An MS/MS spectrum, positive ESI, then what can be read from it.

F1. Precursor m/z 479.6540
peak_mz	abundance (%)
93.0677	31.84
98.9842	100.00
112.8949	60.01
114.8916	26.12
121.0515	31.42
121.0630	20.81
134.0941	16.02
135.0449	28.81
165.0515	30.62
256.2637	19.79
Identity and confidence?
No confident match or formula. tR 627 s.

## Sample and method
Sample: run type: blank; method: in-house method, reversed-phase LC-HRMS
Tags: Network
Repository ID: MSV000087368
